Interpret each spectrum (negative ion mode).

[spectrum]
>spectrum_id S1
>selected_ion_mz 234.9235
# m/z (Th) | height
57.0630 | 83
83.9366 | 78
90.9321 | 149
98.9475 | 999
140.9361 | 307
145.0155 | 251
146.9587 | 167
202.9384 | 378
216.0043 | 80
Reads as inorganic or metal-containing ion. The spectrum may be mixed. Elutes at 27.2 min. Collision energy 21.5.

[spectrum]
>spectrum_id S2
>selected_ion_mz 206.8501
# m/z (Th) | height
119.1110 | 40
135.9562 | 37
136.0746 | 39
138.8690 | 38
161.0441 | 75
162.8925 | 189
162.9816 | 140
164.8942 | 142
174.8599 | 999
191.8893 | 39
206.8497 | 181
Reads as inorganic or metal-containing ion. Elutes at 27.2 min. Collision energy 21.5.

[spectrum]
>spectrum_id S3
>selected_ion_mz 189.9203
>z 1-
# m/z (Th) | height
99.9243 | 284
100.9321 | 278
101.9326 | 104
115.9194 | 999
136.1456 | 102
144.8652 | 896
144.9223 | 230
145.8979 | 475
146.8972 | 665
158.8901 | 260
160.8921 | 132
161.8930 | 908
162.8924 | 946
Reads as inorganic or metal-containing ion. Elutes at 27.2 min. Collision energy 21.5.

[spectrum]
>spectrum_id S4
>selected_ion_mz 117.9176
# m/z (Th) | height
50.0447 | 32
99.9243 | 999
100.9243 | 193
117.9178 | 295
Reads as inorganic or metal-containing ion. This scan alone may not settle the call. The spectrum may be mixed. Elutes at 27.2 min. Collision energy 21.5.

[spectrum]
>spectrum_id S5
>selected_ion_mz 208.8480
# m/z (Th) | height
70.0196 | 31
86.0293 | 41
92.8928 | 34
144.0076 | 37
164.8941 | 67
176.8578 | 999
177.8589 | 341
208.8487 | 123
Reads as inorganic or metal-containing ion. Elutes at 27.2 min. Collision energy 21.5.

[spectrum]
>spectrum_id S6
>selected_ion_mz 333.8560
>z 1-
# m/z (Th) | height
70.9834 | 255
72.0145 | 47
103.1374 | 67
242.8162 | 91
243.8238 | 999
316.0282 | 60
Reads as inorganic or metal-containing ion. Elutes at 27.2 min. Collision energy 21.5.

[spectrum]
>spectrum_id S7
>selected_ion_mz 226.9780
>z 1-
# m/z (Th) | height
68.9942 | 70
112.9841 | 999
Reads as inorganic or metal-containing ion. This scan alone may not settle the call. Elutes at 27.2 min. Collision energy 21.5.

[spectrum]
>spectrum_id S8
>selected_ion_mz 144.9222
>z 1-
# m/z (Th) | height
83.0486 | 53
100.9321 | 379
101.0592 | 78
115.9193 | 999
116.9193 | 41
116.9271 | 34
Reads as inorganic or metal-containing ion. Elutes at 27.2 min. Collision energy 21.5.

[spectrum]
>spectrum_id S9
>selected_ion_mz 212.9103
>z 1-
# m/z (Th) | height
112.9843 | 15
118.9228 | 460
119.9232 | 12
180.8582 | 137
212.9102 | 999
Reads as inorganic or metal-containing ion. Elutes at 27.2 min. Collision energy 21.5.

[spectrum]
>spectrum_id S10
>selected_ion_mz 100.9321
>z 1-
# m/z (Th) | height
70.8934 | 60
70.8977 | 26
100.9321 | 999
Reads as inorganic or metal-containing ion. Elutes at 27.2 min. Collision energy 21.5.

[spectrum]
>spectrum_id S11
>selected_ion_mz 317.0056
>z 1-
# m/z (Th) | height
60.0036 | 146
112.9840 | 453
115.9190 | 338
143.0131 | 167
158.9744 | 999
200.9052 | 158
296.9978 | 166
Reads as inorganic or metal-containing ion. This scan alone may not settle the call. Elutes at 27.2 min. Collision energy 21.5.

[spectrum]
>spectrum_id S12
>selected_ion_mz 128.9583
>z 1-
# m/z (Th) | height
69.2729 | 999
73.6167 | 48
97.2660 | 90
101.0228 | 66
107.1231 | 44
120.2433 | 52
Reads as inorganic or metal-containing ion. This scan alone may not settle the call. The spectrum may be mixed. Elutes at 27.2 min. Collision energy 21.5.

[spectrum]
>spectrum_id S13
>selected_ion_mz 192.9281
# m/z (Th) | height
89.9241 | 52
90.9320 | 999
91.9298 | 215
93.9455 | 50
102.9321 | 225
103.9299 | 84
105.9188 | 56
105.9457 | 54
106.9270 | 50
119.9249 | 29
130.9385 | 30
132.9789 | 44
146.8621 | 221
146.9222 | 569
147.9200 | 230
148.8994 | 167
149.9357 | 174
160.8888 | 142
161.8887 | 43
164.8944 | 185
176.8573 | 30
Reads as inorganic or metal-containing ion. Elutes at 27.2 min. Collision energy 21.5.

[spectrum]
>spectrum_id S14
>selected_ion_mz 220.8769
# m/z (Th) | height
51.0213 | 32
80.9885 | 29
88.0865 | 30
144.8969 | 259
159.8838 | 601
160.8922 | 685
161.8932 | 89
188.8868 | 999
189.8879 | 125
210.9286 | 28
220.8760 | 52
Reads as inorganic or metal-containing ion. Elutes at 27.2 min. Collision energy 21.5.

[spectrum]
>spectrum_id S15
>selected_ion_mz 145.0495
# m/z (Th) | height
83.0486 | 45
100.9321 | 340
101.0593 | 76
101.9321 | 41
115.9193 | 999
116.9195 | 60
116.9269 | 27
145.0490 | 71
Reads as inorganic or metal-containing ion. The spectrum may be mixed. Elutes at 27.2 min. Collision energy 21.5.

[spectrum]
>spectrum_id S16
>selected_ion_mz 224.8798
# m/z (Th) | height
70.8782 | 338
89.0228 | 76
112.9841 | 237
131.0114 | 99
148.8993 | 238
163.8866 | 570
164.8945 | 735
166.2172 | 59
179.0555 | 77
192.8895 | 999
Reads as inorganic or metal-containing ion. Elutes at 27.2 min. Collision energy 21.5.

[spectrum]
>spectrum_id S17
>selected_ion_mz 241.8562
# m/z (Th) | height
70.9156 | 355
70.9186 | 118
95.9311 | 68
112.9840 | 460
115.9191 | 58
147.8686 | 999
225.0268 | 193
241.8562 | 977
Reads as inorganic or metal-containing ion. This scan alone may not settle the call. Elutes at 27.2 min. Collision energy 21.5.

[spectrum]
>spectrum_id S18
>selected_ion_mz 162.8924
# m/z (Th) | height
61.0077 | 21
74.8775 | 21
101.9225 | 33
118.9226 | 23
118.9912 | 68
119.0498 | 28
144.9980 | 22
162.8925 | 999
Reads as inorganic or metal-containing ion. This scan alone may not settle the call. Elutes at 27.2 min. Collision energy 21.5.

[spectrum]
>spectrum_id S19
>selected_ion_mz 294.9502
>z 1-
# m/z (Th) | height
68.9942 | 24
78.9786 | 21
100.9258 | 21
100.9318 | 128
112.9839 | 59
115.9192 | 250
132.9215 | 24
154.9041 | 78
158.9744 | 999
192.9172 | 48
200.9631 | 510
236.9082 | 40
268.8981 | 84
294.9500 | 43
Reads as inorganic or metal-containing ion. Elutes at 27.3 min. Collision energy 21.5.

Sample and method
Organism or sample type: Solanum lycopersicum
Acquired on: Thermo Q Exactive Plus Orbitrap
Study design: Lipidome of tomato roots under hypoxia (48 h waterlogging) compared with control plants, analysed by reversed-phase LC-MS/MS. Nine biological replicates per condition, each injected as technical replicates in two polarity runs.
Sample: strain: Moneymaker; extract: isopropanol/chloroform/methanol lipid extraction; treatment: control (no waterlogging); method: C30 reversed phase, negative mode; material: roots
Study: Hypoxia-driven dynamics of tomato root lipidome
